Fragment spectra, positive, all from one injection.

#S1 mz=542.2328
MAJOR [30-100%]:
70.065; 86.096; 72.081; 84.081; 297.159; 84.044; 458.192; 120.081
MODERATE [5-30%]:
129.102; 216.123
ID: Low-mass fragments fit 86.096 C5H12N+, 84.081 C5H10N+, 84.044 C4H6NO+, 72.081 C4H10N+, 70.065 C4H8N+. Possible markers: 84.081 (lysine or pipecolate immonium), 84.044 (glutamate or glutamine fragment), 70.065 (proline immonium). No confident formula. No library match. RT = 1.3 min

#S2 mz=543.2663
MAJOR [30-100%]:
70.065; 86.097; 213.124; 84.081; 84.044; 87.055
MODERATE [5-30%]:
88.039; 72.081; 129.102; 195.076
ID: Low-mass fragments fit 88.039 C3H6NO2+, 87.055 C3H7N2O+, 86.097 C5H12N+, 84.081 C5H10N+, 84.044 C4H6NO+, 72.081 C4H10N+, 70.065 C4H8N+. Possible markers: 84.081 (lysine or pipecolate immonium), 84.044 (glutamate or glutamine fragment), 70.065 (proline immonium). No confident formula. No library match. RT = 1.3 min

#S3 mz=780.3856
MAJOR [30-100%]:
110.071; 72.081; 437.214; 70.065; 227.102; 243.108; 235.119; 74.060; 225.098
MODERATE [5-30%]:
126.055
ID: Ion formula probably C34H54N9O12+. Estimated probability 0.69. RT = 1.8 min.
Peaks: 70.065 C4H8N+ | 72.081 C4H10N+ | 74.060 C3H8NO+ | 110.071 C5H8N3+ | 126.055 C6H8NO2+ | 225.098 C9H13N4O3+ | 227.102 C10H15N2O4+ | 235.119 C11H15N4O2+
Possible structures for C34H53N9O12 [M+H]+ (probability): 0.16 CC(=O)NC(C(=O)NC(C(=O)NC(C(=O)N1CCCC1C(=O)N1CCCC1C(=O)NC(Cc1cnc[nH]1)C(=O)NC(CO)C(=O)O)C(C)C)C(C)O)C(C)O (in silico) | 0.84 none of these

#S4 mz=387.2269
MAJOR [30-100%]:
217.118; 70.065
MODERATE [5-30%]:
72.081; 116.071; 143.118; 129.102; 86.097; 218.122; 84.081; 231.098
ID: Low-mass fragments fit 116.071 C5H10NO2+, 86.097 C5H12N+, 84.081 C5H10N+, 72.081 C4H10N+, 70.065 C4H8N+. Possible markers: 70.065 (proline immonium). Tentative formulas, best first: C22H31N2O4+ 0.39. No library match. RT = 0.6 min

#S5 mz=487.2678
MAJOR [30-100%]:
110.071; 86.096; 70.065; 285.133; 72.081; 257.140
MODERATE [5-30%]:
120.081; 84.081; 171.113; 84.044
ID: Low-mass fragments fit 86.096 C5H12N+, 84.081 C5H10N+, 84.044 C4H6NO+, 72.081 C4H10N+, 70.065 C4H8N+. Possible markers: 86.096 (leucine or isoleucine immonium), 84.081 (lysine or pipecolate immonium), 84.044 (glutamate or glutamine fragment). No confident formula. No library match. RT = 1.9 min

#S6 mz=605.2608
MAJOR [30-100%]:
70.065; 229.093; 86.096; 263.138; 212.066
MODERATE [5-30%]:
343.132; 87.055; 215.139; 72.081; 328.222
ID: Low-mass fragments fit 87.055 C3H7N2O+, 86.096 C5H12N+, 72.081 C4H10N+, 70.065 C4H8N+. Possible markers: 70.065 (proline immonium). No confident formula. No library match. RT = 2.0 min

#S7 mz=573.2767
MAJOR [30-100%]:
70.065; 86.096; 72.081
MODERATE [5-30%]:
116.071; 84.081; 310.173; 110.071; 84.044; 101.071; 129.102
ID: Low-mass fragments fit 116.071 C5H10NO2+, 101.071 C4H9N2O+, 86.096 C5H12N+, 84.081 C5H10N+, 84.044 C4H6NO+, 72.081 C4H10N+, 70.065 C4H8N+. Possible markers: 86.096 (leucine or isoleucine immonium), 84.081 (lysine or pipecolate immonium), 84.044 (glutamate or glutamine fragment). No confident formula. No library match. RT = 1.7 min

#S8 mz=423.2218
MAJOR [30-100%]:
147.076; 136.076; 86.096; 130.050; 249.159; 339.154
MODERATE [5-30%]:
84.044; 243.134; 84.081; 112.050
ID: [M+H]+ of C20H30N4O6; a weak lead is Tyr-Leu-Gln, CC(C)CC(NC(=O)C(N)Cc1ccc(O)cc1)C(=O)NC(CCC(N)=O)C(=O)O or something close to it. Class: Polypeptides. Estimated probability 0.52. RT = 0.7 min.
Peaks: 84.044 C4H6NO+ | 84.081 C5H10N+ | 86.096 C5H12N+ | 112.050 C4H6N3O+ | 130.050 C5H8NO3+ | 136.076 C8H10NO+ | 147.076 C5H11N2O3+ | 243.134 C11H19N2O4+ (loss of C9H12N2O2) | 249.159 C14H21N2O2+ (loss of C6H10N2O4) | 339.154 C16H23N2O6+ (loss of C4H8N2)
Possible structures for C20H30N4O6 [M+H]+ (probability): 0.17 Tyr-Leu-Gln, CC(C)CC(NC(=O)C(N)Cc1ccc(O)cc1)C(=O)NC(CCC(N)=O)C(=O)O | 0.83 none of these

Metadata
Sample origin: Mus musculus
Acquired on: Q Exactive
Run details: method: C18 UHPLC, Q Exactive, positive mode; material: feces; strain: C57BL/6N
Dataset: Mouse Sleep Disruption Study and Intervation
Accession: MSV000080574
